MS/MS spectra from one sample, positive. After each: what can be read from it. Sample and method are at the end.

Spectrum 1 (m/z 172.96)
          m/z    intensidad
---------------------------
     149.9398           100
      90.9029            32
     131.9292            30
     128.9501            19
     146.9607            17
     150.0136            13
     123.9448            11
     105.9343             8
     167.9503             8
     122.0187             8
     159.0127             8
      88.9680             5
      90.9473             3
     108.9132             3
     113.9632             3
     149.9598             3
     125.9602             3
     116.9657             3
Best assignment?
Reads as inorganic or metal-containing ion. Retention time: 44 s.

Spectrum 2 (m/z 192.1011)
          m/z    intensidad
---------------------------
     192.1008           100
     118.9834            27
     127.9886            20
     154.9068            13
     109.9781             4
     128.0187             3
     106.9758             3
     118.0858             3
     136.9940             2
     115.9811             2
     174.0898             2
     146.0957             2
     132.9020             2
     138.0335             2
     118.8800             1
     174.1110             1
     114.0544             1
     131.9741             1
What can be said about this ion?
Small ions: 146.0957 C10H12N+. Formula: undetermined. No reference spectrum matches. Retention time: 42 s.

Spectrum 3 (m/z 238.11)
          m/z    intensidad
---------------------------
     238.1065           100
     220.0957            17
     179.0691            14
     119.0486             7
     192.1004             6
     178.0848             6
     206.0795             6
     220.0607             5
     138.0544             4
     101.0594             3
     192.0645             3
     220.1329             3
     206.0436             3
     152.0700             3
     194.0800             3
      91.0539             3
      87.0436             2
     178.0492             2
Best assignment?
Small ions: 101.0594 C5H9O2+, 91.0539 C7H7+, 87.0436 C4H7O2+. Formula: undetermined. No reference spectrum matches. Retention time: 41 s.

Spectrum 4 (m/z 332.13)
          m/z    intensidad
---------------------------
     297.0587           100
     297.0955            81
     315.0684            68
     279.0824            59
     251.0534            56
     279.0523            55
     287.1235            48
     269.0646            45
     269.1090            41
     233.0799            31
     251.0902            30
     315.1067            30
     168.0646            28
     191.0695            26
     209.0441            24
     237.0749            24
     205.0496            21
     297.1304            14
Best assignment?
Small ions: 168.0646 C8H10NO3+. Formula: undetermined. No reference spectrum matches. Retention time: 46 s.

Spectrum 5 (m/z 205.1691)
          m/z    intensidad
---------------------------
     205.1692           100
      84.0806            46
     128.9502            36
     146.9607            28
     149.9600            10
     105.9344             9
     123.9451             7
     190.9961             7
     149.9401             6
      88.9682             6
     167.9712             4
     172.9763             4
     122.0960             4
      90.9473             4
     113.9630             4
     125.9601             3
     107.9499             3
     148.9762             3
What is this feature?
Small ions: 122.0960 C8H12N+, 84.0806 C5H10N+. Formula: undetermined. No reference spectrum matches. Retention time: 49 s.

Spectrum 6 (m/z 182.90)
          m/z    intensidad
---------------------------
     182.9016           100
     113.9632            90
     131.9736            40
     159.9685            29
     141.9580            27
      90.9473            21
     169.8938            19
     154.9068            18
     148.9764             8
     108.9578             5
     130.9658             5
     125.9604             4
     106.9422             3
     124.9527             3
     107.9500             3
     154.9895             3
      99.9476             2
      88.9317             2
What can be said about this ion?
Reads as inorganic or metal-containing ion. Retention time: 42 s.

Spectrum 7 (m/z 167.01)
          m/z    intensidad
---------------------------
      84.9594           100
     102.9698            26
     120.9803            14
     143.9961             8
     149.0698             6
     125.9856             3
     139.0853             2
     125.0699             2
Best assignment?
Likely calcium adduct ion: CaC3H8N2O2Na+. Retention time: 43 s.

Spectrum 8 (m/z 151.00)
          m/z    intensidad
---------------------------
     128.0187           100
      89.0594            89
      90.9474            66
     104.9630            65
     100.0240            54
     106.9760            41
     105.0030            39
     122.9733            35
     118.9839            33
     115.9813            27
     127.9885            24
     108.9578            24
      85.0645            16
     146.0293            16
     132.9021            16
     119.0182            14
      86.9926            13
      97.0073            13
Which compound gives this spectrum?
Formula: undetermined. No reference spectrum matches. Retention time: 48 s.

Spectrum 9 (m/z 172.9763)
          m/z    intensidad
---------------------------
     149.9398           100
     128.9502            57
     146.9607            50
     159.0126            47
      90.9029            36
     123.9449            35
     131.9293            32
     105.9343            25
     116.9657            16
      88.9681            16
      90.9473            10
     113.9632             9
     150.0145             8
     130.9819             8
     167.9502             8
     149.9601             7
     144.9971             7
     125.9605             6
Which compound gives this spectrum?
Reads as inorganic or metal-containing ion. Retention time: 47 s.

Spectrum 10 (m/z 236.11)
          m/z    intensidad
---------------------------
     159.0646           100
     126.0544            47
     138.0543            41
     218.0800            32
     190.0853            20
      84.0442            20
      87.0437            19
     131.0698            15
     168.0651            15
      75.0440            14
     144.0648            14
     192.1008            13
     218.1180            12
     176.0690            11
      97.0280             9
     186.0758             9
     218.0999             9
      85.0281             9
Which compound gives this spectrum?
Small ions: 84.0442 C4H6NO+. Formula: undetermined. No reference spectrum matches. Retention time: 45 s.

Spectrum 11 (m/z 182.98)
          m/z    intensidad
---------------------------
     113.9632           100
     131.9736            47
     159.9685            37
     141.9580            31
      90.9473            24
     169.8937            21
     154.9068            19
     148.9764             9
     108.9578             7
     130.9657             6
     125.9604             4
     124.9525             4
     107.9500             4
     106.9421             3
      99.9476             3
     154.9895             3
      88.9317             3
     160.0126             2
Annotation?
Reads as inorganic or metal-containing ion. Retention time: 43 s.

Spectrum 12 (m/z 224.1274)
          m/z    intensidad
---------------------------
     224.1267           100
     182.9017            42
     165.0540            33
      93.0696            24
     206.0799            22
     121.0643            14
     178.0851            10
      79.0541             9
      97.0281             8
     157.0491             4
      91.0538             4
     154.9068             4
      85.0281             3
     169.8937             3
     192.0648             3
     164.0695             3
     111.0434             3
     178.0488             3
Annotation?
Small ions: 121.0643 C8H9O+, 111.0434 C6H7O2+, 97.0281 C5H5O2+, 93.0696 C7H9+, 91.0538 C7H7+, 85.0281 C4H5O2+, 79.0541 C6H7+. Formula: undetermined. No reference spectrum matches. Retention time: 52 s.

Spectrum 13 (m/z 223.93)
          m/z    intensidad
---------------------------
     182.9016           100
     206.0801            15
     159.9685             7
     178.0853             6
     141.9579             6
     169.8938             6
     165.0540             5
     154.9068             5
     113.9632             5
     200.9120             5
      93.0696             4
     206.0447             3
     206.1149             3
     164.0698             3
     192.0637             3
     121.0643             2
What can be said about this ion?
Reads as inorganic or metal-containing ion. Retention time: 43 s.

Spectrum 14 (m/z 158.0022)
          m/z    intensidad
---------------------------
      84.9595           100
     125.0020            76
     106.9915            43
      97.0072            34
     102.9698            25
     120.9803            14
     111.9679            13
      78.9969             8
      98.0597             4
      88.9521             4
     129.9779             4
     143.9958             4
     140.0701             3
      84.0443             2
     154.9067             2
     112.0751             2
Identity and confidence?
Likely calcium adduct ion: CaC6H4N3+. Retention time: 48 s.

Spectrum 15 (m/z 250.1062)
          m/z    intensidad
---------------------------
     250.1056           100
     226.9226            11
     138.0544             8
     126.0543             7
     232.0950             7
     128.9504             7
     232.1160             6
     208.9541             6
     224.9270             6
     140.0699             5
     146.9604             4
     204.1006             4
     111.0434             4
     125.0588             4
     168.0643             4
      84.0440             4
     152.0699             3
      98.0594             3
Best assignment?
Small ions: 152.0699 C8H10NO2+, 140.0699 C7H10NO2+, 138.0544 C7H8NO2+, 126.0543 C6H8NO2+, 125.0588 C7H9O2+, 111.0434 C6H7O2+, 98.0594 C5H8NO+, 84.0440 C4H6NO+. Formula: undetermined. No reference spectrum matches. Retention time: 47 s.

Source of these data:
Source given for the study: environmental samples
Mass spectrometer: Q Exactive
Material: soil dissolved organic matter
Extract: solid phase extraction (PPL), methanol
Method: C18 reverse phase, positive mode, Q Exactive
Study: Soil DOM
Accession: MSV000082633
